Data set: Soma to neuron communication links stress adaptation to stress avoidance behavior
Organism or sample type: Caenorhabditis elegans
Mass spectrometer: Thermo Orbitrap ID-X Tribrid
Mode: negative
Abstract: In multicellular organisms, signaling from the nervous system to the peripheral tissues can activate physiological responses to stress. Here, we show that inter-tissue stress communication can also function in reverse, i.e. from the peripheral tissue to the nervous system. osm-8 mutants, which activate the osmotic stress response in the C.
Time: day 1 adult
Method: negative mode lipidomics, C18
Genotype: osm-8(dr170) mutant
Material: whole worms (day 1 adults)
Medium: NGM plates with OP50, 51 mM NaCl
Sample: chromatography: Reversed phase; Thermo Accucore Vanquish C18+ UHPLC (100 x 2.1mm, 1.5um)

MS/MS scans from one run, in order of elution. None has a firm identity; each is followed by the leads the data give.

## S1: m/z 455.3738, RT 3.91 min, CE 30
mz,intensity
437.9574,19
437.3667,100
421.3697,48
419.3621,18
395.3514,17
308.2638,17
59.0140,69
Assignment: Ion formula probably C27H51O5-. This scan alone may not settle the call.

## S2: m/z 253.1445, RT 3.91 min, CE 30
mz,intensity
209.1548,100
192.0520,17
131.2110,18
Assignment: C14H21O4-; most likely C14H22O4 as [M-H]-. No structure assigned. This scan alone may not settle the call. The spectrum may be mixed.
Structure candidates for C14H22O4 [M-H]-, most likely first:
  C=C1C(=O)OC(CCCCCCCC)C1C(=O)O, p=0.23
  4-methyl-2-octyl-5-oxo-2H-furan-3-carboxylic acid, CCCCCCCCC1OC(=O)C(C)=C1C(=O)O, p=0.03
  other, p=0.74

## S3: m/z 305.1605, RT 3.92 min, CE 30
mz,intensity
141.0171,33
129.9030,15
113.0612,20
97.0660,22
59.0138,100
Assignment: Ion formula probably C14H25O7-. This scan alone may not settle the call. The spectrum may be mixed.

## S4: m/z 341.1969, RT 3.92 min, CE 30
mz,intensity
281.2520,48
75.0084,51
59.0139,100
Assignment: Ion formula probably C18H29O6-. This scan alone may not settle the call. The spectrum may be mixed.

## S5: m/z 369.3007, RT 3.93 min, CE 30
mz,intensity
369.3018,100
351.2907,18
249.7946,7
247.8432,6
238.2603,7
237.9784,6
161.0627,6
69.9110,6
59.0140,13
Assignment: Ion formula C22H41O4-; adduct and structure open. The spectrum may be mixed.

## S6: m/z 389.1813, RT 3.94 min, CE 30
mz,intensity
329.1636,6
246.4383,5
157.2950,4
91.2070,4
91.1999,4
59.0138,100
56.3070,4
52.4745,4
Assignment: Ion formula C18H29O9-; adduct and structure open. The spectrum may be mixed.

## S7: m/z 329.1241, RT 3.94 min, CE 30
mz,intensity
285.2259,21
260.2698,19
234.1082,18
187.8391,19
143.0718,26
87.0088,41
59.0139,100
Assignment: Ion formula C15H21O8-; adduct and structure open. This scan alone may not settle the call. The spectrum may be mixed.

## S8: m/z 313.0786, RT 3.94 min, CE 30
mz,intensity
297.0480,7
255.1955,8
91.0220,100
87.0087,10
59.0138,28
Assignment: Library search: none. Formula candidates: C11H21O6S2-, score 0.66. The first would be C11H22O6S2 as [M-H]-. Assuming C11H21O6S2-: fragments: 91.0220 C3H7OS-, 87.0087 C3H3O3-, 59.0138 C2H3O2-. The spectrum may be mixed.

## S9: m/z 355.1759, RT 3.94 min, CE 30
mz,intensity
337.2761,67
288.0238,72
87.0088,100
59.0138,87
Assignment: Ion formula probably C18H27O7-. The spectrum may be mixed.

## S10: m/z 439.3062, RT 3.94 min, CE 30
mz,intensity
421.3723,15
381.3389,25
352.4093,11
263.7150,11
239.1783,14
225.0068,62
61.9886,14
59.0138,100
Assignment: Ion formula probably C25H43O6-. This scan alone may not settle the call. The spectrum may be mixed.

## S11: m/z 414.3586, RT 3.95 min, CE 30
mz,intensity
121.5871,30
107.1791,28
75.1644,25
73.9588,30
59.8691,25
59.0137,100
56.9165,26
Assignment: Ion formula probably C24H48NO4-. Much of the strong signal is not assigned to this ion. The spectrum may be mixed.

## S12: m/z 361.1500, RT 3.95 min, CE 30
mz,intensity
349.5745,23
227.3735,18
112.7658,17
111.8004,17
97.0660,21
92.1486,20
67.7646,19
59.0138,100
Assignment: Main product ions: 97.0660 C6H9O-, 59.0138 C2H3O2-. Ion formula probably C16H25O9-. The spectrum may be mixed.

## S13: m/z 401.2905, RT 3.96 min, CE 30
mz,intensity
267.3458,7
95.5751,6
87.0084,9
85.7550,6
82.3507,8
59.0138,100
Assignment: Ion formula C22H41O6-; adduct and structure open. The spectrum may be mixed.

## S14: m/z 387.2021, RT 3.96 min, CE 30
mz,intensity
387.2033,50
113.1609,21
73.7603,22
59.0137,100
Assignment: Ion formula C19H31O8-; adduct and structure open. This scan alone may not settle the call. The spectrum may be mixed.

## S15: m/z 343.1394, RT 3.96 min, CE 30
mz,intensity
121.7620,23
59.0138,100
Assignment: Ion formula C16H23O8-; adduct and structure open. This scan alone may not settle the call. The spectrum may be mixed.
